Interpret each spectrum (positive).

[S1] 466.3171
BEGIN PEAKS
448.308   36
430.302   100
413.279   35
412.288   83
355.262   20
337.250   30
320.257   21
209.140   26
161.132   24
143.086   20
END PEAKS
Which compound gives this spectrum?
Ion formula C26H44NO6+; adduct and structure open. RT = 4.0 min

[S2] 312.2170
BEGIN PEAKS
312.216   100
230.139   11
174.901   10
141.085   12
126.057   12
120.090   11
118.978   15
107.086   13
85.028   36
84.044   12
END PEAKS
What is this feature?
Likely formula C17H29NO4 ([M+H]+, ion C17H30NO4+). RT = 4.0 min

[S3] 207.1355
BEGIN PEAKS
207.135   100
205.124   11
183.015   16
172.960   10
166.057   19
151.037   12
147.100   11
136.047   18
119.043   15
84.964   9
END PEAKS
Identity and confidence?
Tentative composition C11H20NaO2+. Another ion of the same compound would help confirm this. RT = 4.1 min

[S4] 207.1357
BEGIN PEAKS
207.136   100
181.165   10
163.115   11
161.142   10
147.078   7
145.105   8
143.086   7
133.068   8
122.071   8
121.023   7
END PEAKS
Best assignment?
Tentative composition C11H20NaO2+. Another ion of the same compound would help confirm this. RT = 4.1 min

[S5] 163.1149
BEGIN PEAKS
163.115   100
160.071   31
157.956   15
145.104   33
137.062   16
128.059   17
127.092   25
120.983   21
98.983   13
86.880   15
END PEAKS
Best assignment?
Tentative composition C8H19OS+. This scan alone may not settle the call. RT = 4.1 min

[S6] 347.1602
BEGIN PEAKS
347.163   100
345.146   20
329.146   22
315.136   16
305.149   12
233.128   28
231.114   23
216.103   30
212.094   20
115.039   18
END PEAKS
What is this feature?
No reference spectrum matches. Formula: undetermined. Mass differences fit C2H2O to 305.149. Small ions: 115.039 C5H7O3+. RT = 4.1 min

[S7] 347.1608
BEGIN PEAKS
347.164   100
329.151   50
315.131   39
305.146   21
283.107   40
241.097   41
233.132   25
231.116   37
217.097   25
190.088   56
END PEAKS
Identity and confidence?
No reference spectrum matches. Formula: undetermined. Mass differences fit H2O to 329.151. RT = 4.2 min

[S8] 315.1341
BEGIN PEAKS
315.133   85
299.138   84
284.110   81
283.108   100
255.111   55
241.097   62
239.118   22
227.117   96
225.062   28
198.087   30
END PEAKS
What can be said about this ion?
Likely formula C17H18N2O4 ([M+H]+, ion C17H19N2O4+). RT = 4.2 min

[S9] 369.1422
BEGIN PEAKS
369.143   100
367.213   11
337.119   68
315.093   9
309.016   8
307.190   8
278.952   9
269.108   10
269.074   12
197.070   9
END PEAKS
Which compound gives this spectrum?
Tentative composition C18H22N2NaO5+. Another ion of the same compound would help confirm this. RT = 4.2 min

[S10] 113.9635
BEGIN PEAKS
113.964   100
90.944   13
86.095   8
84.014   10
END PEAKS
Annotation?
Reads as iron adduct ion (FeC2H4NO+). This scan alone may not settle the call. (p = 0.94). RT = 4.2 min

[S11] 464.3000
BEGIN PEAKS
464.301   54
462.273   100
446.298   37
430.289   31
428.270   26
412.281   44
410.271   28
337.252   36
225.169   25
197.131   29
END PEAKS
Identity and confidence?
Tentative composition C26H42NO6+. This scan alone may not settle the call. Some main peaks are unassigned, so the spectrum may be mixed. RT = 4.3 min

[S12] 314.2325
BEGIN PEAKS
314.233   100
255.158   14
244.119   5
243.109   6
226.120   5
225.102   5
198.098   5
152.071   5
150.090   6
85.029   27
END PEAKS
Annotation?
Ion formula C17H32NO4+; adduct and structure open. RT = 4.3 min

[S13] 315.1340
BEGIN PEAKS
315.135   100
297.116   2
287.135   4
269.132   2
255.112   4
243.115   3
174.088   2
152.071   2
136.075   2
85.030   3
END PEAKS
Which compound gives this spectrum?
Likely formula C17H18N2O4 ([M+H]+, ion C17H19N2O4+). RT = 4.3 min

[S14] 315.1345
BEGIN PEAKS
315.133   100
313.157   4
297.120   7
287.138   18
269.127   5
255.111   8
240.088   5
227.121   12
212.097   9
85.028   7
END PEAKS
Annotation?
Likely formula C17H18N2O4 ([M+H]+, ion C17H19N2O4+). RT = 4.4 min

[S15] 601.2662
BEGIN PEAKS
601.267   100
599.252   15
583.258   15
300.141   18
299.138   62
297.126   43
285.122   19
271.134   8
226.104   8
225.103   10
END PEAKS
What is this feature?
Likely formula C33H36N4O7 ([M+H]+, ion C33H37N4O7+). Class: Tetrapyrroles and derivatives. (p = 0.75). RT = 4.4 min.
Assigned peaks: 225.103 = C14H13N2O+; 271.134 = C20H17N+•; 285.122 = C16H17N2O3+; 299.138 = C17H19N2O3+; 601.267 = C33H37N4O7+ precursor
Ranked candidates for C33H36N4O7 [M+H]+: C=CC1=C(C)C(=Cc2[nH]c(CC3=C(CCC(=O)O)C4(C)OC5(C=C4N3)NC(=O)C(C)=C5C=C)c(CCC(=O)O)c2C)NC1=O: 0.18; C=CC1=C(C)C(=O)NC1=Cc1[nH]c(CC2=C(CCC(=O)O)C3(C)OC4(C=C3N2)NC(=O)C(C=C)=C4C)c(CCC(=O)O)c1C: 0.17; C=CC1=C(C)C(=Cc2[nH]c(Cc3[nH]c(C=C4NC(=O)C(C)=C4C=C)c(C)c3CCC(=O)O)c(CCC(=O)O)c2C)N(O)C1=O: 0.08; C=CC1=C(C)C(=Cc2[nH]c(Cc3[nH]c(C=C4NC(=O)C(C)=C4C=C)c(C)c3CCC(=O)O)c(CCC(=O)O)c2C)[NH+]([O-])C1=O: 0.04; other: 0.53

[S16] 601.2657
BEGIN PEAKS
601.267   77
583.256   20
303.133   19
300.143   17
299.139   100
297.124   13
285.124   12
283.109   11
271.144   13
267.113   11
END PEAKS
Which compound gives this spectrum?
Tentative composition C33H37N4O7+. This scan alone may not settle the call. (p = 0.81). RT = 4.4 min.
Assigned peaks: 267.113 = C16H15N2O2+; 271.144 = C16H19N2O2+; 283.109 = C19H13N3+•; 285.124 = C16H17N2O3+; 299.139 = C17H19N2O3+; 303.133 = C16H19N2O4+; 583.256 = C33H35N4O6+ (H2O lost); 601.267 = C33H37N4O7+ precursor

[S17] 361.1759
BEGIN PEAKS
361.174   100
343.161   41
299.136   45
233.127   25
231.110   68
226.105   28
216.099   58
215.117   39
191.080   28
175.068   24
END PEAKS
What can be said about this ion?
Tentative composition C19H25N2O5+. RT = 4.4 min

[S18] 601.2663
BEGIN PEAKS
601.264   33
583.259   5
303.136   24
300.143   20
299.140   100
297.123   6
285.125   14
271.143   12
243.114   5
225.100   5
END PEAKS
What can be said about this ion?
Likely formula C33H36N4O7 ([M+H]+, ion C33H37N4O7+). RT = 4.4 min

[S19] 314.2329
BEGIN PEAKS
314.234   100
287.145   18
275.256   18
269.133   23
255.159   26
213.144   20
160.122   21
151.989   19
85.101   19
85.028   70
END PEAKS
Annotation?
Tentative composition C17H32NO4+. Some main peaks are unassigned, so the spectrum may be mixed. RT = 4.4 min

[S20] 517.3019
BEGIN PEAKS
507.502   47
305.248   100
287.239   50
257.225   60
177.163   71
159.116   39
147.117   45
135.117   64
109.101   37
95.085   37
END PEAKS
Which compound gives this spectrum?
Tentative composition C26H45O10+. RT = 4.5 min

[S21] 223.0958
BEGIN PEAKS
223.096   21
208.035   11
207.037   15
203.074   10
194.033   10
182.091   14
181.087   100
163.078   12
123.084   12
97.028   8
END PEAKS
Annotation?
Ion formula C12H15O4+; adduct and structure open. This scan alone may not settle the call. (p = 0.98). RT = 4.5 min.
Assigned peaks: 97.028 = C5H5O2+; 181.087 = C10H13O3+ (C2H2O lost); 223.096 = C12H15O4+ precursor
Ranked candidates: CMPF, CCCc1oc(CCC(=O)O)c(C(=O)O)c1C as [M+H-H2O]+: 0.30; CC(=O)OC1=C(C)C(=O)C=C(C(C)C)C1=O as [M+H]+: 0.09; other: 0.61

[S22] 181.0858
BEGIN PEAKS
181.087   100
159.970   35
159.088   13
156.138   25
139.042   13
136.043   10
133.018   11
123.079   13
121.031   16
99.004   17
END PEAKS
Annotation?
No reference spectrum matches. Formula: undetermined. RT = 4.5 min

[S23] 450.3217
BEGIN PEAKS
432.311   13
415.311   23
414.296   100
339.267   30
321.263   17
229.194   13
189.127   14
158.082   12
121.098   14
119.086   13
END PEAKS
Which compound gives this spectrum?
Ion formula C26H44NO5+; adduct and structure open. RT = 4.6 min

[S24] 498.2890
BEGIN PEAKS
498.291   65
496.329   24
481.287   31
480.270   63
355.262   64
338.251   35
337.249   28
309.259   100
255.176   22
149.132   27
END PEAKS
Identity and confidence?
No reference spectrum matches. Formula: undetermined. Small ions: 149.132 C11H17+. RT = 4.6 min

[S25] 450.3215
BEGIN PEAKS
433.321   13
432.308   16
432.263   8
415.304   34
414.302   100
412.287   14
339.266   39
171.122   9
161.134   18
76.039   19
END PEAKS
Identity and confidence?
Ion formula C26H44NO5+; adduct and structure open. RT = 4.6 min

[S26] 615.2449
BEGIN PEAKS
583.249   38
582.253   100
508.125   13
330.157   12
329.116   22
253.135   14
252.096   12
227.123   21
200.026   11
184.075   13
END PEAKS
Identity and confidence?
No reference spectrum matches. Formula: undetermined. RT = 4.6 min

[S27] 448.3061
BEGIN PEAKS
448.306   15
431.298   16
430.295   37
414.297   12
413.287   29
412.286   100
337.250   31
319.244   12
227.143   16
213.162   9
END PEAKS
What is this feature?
Tentatively glycocholic acid, CC(CCC(=O)NCC(=O)O)C1CCC2C3C(O)CC4CC(O)CCC4(C)C3CC(O)C12C or a related isomer (C26H43NO6, [M+H-H2O]+). Class: Steroids and steroid derivatives. This scan alone may not settle the call. (p = 0.52). RT = 4.8 min.
Assigned peaks: 227.143 = C16H19O+; 412.286 = C26H38NO3+ (2 H2O lost); 430.295 = C26H40NO4+ (H2O lost); 448.306 = C26H42NO5+ precursor

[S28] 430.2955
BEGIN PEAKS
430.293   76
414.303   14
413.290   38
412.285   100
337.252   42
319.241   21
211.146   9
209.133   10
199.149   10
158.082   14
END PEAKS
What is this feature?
Likely glycocholic acid, CC(CCC(=O)NCC(=O)O)C1CCC2C3C(O)CC4CC(O)CCC4(C)C3CC(O)C12C (C26H43NO6, [M+H-2H2O]+). Class: Steroids and steroid derivatives. (p = 0.74). RT = 4.8 min.
Assigned peaks: 158.082 = C7H12NO3+ from *C(C)CCC(=O)NCC(=O)O; 199.149 = C15H19+; 319.241 = C24H31+; 337.252 = C24H33O+ (C2H7NO3 lost); 412.285 = C26H38NO3+ (H2O lost); 430.293 = C26H40NO4+ precursor
Ranked candidates for C26H43NO6 [M+H-2H2O]+: glycocholic acid, CC(CCC(=O)NCC(=O)O)C1CCC2C3C(O)CC4CC(O)CCC4(C)C3CC(O)C12C: 0.74; CC(CCC(=O)NCC(=O)O)C1CCC2C3(O)CCC4CC(O)CCC4(C)C3CC(O)C12C: 0.03; other: 0.23

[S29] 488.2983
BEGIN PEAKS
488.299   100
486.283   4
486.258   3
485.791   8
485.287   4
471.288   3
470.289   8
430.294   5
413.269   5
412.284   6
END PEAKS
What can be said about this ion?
Ion formula C26H43NNaO6+; adduct and structure open. RT = 4.8 min

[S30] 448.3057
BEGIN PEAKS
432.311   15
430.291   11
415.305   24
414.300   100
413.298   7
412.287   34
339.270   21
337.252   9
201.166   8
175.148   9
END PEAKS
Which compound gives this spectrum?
Ion formula C26H42NO5+; adduct and structure open. This scan alone may not settle the call. RT = 4.8 min

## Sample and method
Sample origin: Homo sapiens
Mass spectrometer: maXis 4G
Preparation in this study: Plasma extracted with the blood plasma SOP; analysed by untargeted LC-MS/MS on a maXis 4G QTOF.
Material: blood plasma
Clinical group: liver cirrhosis
Project: Nobel twin study blood plasma
